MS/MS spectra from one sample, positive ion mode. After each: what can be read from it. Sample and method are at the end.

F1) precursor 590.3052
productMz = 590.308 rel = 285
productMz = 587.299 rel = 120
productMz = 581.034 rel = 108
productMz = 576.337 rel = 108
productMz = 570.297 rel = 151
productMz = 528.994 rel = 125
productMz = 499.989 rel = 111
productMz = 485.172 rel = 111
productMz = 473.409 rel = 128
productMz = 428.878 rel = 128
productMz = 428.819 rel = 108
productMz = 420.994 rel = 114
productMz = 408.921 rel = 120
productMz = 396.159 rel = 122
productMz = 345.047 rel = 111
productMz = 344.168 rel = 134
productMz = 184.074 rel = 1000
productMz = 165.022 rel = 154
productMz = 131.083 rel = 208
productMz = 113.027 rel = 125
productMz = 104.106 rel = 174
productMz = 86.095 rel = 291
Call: Neutral losses: HF to 570.297. Fragments with one fitting formula: 104.106 C5H14NO+. Possible markers: 104.106 (choline). Retention 4.6 min.

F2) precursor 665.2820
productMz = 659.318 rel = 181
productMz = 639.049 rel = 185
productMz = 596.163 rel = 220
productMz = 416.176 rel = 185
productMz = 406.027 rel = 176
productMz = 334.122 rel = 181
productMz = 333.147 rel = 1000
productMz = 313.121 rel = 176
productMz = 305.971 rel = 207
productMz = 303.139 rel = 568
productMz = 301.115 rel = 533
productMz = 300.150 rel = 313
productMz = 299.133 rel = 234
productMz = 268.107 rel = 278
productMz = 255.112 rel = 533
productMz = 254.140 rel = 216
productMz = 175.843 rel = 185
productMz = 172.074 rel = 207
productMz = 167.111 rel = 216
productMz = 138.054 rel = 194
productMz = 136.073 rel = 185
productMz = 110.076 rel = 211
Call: The ion at 333.147 would be the monomer if this is a proton-bound dimer. Fragments with one fitting formula: 138.054 C7H8NO2+. Retention 4.7 min.

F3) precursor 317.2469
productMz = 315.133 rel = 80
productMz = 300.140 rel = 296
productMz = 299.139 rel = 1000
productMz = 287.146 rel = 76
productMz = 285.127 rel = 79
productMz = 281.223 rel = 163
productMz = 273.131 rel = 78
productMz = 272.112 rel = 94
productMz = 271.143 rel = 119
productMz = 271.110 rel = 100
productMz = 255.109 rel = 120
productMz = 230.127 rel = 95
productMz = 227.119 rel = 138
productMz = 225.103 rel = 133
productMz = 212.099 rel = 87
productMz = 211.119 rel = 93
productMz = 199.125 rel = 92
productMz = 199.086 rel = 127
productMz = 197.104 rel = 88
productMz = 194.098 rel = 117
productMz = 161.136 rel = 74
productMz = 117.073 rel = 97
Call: Best ion formula, uncertain: C21H33O2+. Some main peaks are unassigned, so the spectrum may be mixed. Retention 4.7 min.

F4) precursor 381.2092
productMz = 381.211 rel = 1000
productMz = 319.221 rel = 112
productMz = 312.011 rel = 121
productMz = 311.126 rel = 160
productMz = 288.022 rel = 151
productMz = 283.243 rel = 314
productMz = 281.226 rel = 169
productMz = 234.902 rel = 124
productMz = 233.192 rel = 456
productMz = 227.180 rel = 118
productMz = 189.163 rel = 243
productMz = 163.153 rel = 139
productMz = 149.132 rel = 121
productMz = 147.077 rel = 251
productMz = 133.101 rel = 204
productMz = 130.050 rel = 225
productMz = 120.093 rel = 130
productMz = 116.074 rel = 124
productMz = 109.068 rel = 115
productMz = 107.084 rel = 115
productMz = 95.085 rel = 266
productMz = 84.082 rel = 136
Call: Fragments with one fitting formula: 149.132 C11H17+, 133.101 C10H13+, 95.085 C7H11+. Retention 4.7 min.

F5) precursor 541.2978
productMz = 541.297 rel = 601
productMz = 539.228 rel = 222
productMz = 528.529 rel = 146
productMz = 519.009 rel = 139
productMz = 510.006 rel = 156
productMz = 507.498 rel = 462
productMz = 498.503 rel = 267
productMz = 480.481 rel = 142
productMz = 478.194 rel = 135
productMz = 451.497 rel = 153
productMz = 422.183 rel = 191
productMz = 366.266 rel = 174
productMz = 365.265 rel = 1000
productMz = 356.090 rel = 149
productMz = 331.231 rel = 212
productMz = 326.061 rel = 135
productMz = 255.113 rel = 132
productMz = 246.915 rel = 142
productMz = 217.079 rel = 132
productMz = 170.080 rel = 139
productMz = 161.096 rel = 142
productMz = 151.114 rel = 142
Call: Neutral losses: C6H8O6 to 365.265. Fragments with one fitting formula: 170.080 C8H12NO3+. Retention 4.8 min.

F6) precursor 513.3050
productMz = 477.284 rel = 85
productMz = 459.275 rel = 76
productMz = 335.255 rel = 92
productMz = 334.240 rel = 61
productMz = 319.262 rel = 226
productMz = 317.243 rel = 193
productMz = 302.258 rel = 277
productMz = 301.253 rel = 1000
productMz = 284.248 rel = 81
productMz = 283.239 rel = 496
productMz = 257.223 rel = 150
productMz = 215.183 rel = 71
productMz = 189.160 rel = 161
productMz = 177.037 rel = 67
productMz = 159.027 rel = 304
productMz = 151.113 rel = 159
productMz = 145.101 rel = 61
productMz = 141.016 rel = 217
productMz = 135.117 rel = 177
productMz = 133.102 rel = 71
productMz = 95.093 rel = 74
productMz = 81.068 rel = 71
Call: Ion C27H45O9+, likely [M+H]+ of C27H44O9; structure open. Retention 4.8 min.

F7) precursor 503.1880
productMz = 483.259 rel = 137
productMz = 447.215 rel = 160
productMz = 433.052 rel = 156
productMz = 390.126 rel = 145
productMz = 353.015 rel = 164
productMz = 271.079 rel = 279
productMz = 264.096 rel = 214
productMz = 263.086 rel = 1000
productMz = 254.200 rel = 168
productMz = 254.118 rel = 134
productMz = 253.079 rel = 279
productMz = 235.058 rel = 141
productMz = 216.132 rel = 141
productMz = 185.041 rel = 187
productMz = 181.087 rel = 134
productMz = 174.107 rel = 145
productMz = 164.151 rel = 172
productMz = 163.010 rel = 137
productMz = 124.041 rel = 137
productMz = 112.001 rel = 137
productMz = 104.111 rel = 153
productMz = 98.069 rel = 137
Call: Best ion formula, uncertain: C24H32NaO10+. A better scan would help confirm this. Retention 5.2 min.

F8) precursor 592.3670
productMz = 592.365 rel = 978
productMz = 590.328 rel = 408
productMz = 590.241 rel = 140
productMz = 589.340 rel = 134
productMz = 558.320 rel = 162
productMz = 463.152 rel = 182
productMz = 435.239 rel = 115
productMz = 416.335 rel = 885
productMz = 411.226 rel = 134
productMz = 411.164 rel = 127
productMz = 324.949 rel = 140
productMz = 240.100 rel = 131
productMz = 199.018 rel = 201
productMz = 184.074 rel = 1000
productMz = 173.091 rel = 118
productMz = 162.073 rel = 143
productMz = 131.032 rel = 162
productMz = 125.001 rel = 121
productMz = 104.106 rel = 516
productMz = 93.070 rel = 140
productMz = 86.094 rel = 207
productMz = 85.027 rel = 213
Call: Neutral losses: C6H8O6 to 416.335. Fragments with one fitting formula: 173.091 C7H13N2O3+, 104.106 C5H14NO+, 93.070 C7H9+. Possible markers: 104.106 (choline). Retention 5.4 min.

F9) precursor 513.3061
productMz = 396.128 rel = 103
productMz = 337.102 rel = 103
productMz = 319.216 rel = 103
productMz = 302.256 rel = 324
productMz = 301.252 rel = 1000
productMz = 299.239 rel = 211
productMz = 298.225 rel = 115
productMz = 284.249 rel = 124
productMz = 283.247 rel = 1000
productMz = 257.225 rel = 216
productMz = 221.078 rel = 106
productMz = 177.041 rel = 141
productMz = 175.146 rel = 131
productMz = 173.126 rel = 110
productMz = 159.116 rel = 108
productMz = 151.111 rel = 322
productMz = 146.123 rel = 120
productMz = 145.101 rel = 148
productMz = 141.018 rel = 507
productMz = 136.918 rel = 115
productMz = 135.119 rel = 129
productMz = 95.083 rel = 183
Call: Best ion formula, uncertain: C27H45O9+. Retention 5.4 min.

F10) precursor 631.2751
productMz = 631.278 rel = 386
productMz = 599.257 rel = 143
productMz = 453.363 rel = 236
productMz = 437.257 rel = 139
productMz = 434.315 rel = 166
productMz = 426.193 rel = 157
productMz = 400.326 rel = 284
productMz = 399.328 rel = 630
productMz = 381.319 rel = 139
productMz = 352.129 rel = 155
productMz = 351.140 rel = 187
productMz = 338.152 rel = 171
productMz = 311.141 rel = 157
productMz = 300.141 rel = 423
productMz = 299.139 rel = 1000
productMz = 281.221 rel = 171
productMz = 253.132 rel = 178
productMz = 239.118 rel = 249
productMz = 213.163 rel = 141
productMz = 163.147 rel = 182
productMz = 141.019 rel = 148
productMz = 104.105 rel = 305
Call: Fragments with one fitting formula: 163.147 C12H19+. Retention 5.5 min.

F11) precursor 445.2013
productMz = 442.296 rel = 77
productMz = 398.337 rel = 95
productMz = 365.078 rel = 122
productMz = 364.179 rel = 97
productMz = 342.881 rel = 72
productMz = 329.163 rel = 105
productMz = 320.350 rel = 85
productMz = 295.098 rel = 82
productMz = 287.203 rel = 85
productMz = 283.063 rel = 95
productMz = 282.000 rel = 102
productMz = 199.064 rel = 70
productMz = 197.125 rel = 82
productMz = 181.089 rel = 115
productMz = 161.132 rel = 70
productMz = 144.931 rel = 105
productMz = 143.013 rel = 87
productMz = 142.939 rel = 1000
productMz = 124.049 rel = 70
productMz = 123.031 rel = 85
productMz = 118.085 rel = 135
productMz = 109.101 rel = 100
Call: Fragments with one fitting formula: 161.132 C12H17+, 109.101 C8H13+. Retention 5.6 min.

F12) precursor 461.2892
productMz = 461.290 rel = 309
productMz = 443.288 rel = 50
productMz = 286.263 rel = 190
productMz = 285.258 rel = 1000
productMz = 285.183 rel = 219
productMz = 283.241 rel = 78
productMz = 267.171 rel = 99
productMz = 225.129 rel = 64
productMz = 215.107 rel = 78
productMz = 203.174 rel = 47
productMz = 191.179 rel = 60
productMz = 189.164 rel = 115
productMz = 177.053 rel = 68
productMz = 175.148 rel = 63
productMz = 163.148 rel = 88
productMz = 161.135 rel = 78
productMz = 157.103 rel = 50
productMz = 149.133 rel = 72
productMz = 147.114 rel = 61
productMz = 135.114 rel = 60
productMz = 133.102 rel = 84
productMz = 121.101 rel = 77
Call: The ion is C27H41O6+. Retention 5.9 min.

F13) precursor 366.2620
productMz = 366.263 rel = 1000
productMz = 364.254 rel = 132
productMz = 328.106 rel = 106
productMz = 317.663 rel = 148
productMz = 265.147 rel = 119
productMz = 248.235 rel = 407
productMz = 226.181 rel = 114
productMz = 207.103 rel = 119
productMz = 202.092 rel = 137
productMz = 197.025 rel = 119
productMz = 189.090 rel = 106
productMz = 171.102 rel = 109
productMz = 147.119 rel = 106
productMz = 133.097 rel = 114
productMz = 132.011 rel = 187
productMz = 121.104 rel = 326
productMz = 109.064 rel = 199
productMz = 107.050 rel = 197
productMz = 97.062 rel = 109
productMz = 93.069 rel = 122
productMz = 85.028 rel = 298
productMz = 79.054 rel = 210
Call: Fragments with one fitting formula: 133.097 C5H13N2O2+, 109.064 C7H9O+, 79.054 C6H7+. Retention 6.0 min.

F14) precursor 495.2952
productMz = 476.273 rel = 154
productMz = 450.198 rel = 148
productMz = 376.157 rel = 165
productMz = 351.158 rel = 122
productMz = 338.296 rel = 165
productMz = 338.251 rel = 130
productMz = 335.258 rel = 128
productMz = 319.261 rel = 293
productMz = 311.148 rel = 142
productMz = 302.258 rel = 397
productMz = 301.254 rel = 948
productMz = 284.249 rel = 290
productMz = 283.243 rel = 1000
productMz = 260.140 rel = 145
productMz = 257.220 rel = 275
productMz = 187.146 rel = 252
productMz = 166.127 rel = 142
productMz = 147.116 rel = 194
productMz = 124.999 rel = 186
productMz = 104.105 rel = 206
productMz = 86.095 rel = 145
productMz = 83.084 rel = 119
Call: Fragments with one fitting formula: 147.116 C11H15+. Retention 6.1 min.

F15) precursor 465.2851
productMz = 289.258 rel = 124
productMz = 272.248 rel = 229
productMz = 271.243 rel = 1000
productMz = 271.201 rel = 114
productMz = 215.179 rel = 155 label = C16H23+
productMz = 187.149 rel = 99
productMz = 184.072 rel = 129
productMz = 175.144 rel = 88
productMz = 163.146 rel = 203
productMz = 161.132 rel = 191 label = C12H17+
productMz = 159.118 rel = 97
productMz = 159.025 rel = 94
productMz = 149.131 rel = 261
productMz = 141.019 rel = 163 label = C6H5O4+
productMz = 135.117 rel = 198 label = C10H15+
productMz = 123.116 rel = 181 label = C9H15+
productMz = 121.100 rel = 230 label = C9H13+
productMz = 109.101 rel = 284 label = C8H13+
productMz = 107.085 rel = 126 label = C8H11+
productMz = 95.085 rel = 190 label = C7H11+
productMz = 93.068 rel = 99
productMz = 81.069 rel = 133 label = C6H9+
Call: The ion is C26H41O7+. A better scan would help confirm this. Confidence 0.90. Retention 6.5 min.

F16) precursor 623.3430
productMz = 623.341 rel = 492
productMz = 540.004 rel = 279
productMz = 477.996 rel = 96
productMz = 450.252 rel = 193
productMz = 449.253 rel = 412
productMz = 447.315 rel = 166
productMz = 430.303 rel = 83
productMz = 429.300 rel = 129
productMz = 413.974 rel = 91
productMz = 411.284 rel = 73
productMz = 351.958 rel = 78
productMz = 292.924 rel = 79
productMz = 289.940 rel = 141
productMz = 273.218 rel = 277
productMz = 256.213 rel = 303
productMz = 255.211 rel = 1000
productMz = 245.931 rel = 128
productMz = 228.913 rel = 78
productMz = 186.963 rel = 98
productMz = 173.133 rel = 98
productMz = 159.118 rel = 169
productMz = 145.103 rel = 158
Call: The ion is C33H51O11+. A better scan would help confirm this. Retention 6.8 min.

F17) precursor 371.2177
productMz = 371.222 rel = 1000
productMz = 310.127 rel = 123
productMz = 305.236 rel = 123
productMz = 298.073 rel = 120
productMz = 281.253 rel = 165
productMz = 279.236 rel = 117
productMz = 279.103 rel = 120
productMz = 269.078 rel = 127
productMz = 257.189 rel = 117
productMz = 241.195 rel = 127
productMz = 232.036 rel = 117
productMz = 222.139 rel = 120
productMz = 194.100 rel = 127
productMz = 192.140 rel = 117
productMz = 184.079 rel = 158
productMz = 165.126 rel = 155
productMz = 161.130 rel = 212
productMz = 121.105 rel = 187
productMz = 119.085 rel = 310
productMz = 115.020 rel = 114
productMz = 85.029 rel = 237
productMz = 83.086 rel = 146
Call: Fragments with one fitting formula: 119.085 C9H11+. Retention 7.1 min.

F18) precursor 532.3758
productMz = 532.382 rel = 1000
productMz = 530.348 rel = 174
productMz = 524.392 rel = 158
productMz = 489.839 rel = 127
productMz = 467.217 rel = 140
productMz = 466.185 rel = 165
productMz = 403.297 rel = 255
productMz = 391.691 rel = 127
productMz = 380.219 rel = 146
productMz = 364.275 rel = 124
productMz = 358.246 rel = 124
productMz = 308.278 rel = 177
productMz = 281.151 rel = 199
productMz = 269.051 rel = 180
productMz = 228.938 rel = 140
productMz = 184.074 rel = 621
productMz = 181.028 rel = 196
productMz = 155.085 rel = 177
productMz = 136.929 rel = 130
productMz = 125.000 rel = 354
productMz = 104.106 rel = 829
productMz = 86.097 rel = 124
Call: Fragments with one fitting formula: 155.085 C12H11+, 104.106 C5H14NO+. Possible markers: 104.106 (choline). Retention 8.6 min.

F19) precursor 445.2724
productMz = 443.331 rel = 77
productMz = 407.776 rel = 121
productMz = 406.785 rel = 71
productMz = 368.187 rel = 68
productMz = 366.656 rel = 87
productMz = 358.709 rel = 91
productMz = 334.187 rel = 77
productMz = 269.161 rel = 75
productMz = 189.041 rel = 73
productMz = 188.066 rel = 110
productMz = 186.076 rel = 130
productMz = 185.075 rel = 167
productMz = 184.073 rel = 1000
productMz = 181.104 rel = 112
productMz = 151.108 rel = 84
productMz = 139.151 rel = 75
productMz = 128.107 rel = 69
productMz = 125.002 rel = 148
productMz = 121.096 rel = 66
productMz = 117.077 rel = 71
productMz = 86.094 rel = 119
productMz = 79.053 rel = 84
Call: Fragments with one fitting formula: 151.108 C5H15N2O3+. Retention 8.7 min.

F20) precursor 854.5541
productMz = 854.557 rel = 102 label = C46H81NO11P+ precursor
productMz = 852.544 rel = 50
productMz = 838.548 rel = 31
productMz = 837.555 rel = 47
productMz = 836.542 rel = 58 label = C46H79NO10P+ (loss of H2O)
productMz = 185.076 rel = 51
productMz = 184.073 rel = 1000
productMz = 124.999 rel = 44 label = C2H6O4P+
productMz = 86.096 rel = 33
Call: Best ion formula, uncertain: C46H81NO11P+. Confidence 0.72. Retention 9.7 min.

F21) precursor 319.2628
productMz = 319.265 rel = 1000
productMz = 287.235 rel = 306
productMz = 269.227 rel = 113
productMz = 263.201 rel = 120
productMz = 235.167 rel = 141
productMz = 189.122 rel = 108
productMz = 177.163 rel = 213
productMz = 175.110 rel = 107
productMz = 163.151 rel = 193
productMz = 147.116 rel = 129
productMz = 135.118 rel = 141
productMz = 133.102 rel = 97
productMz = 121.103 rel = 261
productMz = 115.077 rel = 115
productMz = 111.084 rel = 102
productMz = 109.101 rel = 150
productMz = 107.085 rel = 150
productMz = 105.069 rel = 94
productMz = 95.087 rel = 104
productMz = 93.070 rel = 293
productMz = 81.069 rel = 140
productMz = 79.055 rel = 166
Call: Neutral losses: CH4O to 287.235. Fragments with one fitting formula: 147.116 C11H15+, 109.101 C8H13+, 107.085 C8H11+, 81.069 C6H9+. Retention 9.8 min.

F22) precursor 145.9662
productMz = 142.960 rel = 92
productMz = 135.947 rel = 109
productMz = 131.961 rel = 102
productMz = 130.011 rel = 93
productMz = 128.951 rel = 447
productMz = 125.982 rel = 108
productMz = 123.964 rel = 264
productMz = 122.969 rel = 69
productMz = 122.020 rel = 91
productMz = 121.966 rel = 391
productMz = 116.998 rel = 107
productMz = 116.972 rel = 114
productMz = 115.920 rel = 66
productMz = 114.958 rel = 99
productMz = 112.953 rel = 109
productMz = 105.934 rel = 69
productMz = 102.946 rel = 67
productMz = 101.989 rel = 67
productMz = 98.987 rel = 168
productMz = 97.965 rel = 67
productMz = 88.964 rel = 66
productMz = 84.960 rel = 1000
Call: Likely inorganic or metal-containing ion. Confidence 0.65. Retention 15.0 min.

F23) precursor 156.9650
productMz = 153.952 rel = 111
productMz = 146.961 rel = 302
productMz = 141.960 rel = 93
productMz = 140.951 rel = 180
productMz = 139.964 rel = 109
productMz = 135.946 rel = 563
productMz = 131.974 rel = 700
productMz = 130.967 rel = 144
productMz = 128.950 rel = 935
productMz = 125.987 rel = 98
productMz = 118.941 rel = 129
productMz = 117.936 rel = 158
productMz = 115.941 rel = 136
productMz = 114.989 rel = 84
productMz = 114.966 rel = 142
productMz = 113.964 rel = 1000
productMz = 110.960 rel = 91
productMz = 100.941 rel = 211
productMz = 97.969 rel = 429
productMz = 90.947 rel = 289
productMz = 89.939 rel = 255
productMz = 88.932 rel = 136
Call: Likely inorganic or metal-containing ion. Confidence 0.80. Retention 15.0 min.

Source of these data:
Sample origin: Homo sapiens
Acquired on: maXis 4G
Preparation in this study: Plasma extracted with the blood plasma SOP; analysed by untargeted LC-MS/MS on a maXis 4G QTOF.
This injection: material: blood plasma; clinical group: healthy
Dataset: Nobel twin study blood plasma
